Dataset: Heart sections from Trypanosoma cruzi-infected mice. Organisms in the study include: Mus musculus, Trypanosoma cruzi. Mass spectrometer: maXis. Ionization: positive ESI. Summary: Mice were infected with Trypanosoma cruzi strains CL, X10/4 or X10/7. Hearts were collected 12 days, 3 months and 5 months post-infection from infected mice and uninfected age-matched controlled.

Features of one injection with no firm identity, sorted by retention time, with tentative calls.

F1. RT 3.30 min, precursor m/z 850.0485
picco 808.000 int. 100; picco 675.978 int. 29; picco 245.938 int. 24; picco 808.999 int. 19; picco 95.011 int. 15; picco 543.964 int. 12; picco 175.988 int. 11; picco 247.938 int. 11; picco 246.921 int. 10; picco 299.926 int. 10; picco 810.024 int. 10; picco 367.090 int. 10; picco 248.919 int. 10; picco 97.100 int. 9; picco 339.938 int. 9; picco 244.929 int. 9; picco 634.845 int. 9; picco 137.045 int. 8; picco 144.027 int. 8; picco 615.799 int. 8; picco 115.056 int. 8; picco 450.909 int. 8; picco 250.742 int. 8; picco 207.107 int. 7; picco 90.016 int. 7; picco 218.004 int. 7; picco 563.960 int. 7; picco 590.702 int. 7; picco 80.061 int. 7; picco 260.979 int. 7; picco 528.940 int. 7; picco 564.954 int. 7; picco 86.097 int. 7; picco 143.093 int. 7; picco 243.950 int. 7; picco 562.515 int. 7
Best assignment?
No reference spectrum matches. No formula scored well. Losses from the precursor: C3H6 to 808.000.

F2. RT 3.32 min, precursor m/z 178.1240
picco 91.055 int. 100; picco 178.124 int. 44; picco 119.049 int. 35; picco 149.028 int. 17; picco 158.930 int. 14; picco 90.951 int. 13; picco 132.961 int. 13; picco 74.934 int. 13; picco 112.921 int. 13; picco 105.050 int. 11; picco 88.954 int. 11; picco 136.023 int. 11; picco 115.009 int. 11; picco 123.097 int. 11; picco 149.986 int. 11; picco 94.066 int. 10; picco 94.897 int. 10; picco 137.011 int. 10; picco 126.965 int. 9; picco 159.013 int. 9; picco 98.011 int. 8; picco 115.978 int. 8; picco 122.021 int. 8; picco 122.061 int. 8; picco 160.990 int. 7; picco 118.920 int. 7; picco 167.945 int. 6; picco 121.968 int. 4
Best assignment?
Best ion formula, uncertain: C11H16NO+.

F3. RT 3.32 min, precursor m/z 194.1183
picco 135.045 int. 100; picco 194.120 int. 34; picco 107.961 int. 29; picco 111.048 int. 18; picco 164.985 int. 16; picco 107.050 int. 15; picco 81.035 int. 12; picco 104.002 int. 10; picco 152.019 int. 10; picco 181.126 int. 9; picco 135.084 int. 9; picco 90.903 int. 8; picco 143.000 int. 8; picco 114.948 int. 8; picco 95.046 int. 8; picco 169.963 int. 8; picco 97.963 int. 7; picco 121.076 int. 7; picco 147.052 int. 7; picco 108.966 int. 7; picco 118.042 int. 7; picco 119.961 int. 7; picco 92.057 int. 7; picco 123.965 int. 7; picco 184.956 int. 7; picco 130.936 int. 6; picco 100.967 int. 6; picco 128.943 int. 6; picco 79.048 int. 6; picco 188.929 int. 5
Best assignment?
Best ion formula, uncertain: C11H16NO2+.
Annotated peaks: 81.035 C5H5O+; 107.050 C7H7O+ loss of C4H9NO; 135.045 C8H7O2+ loss of C3H9N

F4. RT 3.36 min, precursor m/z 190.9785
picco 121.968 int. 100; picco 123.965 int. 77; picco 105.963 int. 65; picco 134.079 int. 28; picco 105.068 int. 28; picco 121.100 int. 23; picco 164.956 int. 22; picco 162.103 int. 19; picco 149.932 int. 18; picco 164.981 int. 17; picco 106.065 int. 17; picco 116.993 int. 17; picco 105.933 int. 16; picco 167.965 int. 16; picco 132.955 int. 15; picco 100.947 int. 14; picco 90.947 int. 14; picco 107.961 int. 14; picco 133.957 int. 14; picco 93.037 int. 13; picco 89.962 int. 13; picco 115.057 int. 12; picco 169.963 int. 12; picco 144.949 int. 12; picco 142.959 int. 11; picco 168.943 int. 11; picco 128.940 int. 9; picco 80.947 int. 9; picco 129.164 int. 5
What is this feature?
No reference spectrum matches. No formula scored well.

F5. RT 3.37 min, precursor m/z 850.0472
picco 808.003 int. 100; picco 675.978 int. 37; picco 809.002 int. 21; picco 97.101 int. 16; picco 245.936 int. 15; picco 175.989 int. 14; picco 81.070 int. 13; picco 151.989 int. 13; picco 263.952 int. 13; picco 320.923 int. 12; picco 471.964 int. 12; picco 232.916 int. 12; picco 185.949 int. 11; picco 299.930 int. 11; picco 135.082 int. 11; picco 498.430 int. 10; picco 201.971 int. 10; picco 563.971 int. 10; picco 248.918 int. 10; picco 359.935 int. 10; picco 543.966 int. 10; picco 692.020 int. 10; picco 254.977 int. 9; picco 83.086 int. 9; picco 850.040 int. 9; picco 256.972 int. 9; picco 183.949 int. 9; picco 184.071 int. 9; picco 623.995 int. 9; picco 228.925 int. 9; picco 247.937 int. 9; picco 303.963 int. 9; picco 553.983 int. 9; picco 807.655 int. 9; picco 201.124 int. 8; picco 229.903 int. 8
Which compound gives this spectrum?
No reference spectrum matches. No formula scored well. Losses from the precursor: C3H6 to 808.003.

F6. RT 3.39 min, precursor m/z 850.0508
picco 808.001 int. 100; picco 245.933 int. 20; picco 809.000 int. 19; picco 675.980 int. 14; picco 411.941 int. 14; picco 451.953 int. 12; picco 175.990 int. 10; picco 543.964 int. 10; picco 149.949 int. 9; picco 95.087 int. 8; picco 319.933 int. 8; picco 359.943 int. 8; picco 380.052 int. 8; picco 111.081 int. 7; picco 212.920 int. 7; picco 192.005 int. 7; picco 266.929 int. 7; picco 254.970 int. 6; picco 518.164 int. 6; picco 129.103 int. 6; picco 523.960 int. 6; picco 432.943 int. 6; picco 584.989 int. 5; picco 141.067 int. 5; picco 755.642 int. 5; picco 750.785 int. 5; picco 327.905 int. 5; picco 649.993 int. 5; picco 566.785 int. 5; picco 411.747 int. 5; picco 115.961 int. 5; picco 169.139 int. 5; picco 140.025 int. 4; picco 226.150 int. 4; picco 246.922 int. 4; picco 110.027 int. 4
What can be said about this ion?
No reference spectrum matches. No formula scored well. Losses from the precursor: C3H6 to 808.001.

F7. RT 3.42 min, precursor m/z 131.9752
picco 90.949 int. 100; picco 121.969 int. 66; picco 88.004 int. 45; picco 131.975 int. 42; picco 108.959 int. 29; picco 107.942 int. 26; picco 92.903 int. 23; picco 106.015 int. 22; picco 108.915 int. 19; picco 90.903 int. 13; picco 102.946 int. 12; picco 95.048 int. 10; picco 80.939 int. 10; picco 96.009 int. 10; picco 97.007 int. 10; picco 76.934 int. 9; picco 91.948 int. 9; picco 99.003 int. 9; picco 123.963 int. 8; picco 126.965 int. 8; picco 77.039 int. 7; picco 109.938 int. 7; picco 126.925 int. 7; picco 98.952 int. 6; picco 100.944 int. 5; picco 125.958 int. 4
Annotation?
Reads as inorganic or metal-containing ion. A better scan would help confirm this.

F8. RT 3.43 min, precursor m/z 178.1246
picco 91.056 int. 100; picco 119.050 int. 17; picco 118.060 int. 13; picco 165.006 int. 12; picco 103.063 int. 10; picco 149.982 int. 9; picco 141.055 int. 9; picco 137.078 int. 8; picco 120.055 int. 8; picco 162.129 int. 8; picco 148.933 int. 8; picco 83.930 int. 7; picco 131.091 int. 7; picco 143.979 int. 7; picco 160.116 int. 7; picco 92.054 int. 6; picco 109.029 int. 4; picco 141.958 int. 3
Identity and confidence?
Composition C11H16NO+; not identified further. A better scan would help confirm this.
Annotated peaks: 91.056 C7H7+ loss of C4H9NO; 119.050 C8H7O+ loss of C3H9N
